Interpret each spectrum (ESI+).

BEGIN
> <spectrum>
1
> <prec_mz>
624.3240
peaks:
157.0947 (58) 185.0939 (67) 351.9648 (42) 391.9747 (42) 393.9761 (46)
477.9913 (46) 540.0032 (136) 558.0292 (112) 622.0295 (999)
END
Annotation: Ion formula probably C28H50NO14+. This spectrum alone may not be enough to confirm it. Some main peaks are unassigned, so the spectrum may be mixed. It comes off at 2.8 min.

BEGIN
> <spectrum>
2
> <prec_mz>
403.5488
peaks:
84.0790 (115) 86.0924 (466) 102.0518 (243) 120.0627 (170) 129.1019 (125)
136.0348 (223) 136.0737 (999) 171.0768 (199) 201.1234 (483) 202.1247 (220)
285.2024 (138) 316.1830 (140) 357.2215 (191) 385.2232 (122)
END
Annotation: Small ions: 129.1019 C6H13N2O+. It comes off at 3.4 min.

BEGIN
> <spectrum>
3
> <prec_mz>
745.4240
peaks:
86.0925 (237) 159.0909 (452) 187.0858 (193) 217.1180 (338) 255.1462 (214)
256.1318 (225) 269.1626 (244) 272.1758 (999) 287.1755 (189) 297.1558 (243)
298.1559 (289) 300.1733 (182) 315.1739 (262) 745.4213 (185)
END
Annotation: C36H57N8O9+; most likely C36H56N8O9 as [M+H]+. No structure assigned. A better scan would help confirm this. Confidence 0.75. It comes off at 4.8 min.
Peak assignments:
159.0909 C10H11N2+
187.0858 C11H11N2O+
256.1318 C16H18NO2+
287.1755 C17H23N2O2+
298.1559 C19H22O3+•
300.1733 C22H22N+
745.4213 precursor

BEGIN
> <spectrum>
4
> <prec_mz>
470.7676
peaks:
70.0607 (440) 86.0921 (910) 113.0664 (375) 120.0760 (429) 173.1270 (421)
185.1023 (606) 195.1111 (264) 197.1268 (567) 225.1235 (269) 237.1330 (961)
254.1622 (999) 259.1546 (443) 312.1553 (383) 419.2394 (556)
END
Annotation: Unknown. It comes off at 4.9 min.

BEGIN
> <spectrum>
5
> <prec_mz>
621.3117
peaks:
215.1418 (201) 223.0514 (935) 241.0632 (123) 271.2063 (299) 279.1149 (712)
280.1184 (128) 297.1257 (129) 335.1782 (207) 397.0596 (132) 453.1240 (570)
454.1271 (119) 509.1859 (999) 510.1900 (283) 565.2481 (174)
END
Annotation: C33H51O7P2+; most likely C33H50O7P2 as [M+H]+. No structure assigned. Class: Benzene and substituted derivatives. Confidence 0.93. It comes off at 11.1 min.
Peak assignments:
215.1418 C15H19O+
223.0514 C11H12O3P+
279.1149 C22H15+
297.1257 C22H17O+
335.1782 C26H23+
397.0596 C17H19O7P2+
565.2481 C29H43O7P2+ loss of C4H8
Candidates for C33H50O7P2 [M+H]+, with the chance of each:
CC(C)(C)c1ccc(OP2OCC3(CO2)COP(=O)(Oc2ccc(C(C)(C)C)cc2C(C)(C)C)OC3)c(C(C)(C)C)c1 (0.30)
CC(C)(C)c1ccc(OP2(=O)OCC3(CO2)COP(=O)(c2ccc(C(C)(C)C)cc2C(C)(C)C)OC3)c(C(C)(C)C)c1 (in silico) (0.04)
none of these (0.66)

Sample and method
Organism or sample type: Homo sapiens
Acquired on: maXis
Sample: material: sputum; method: Bruker maXis Impact II, C18 reversed-phase LC-MS/MS; extract: ethyl acetate and methanol; clinical group: cystic fibrosis
Study: Longitudinal CF Sputum Samples
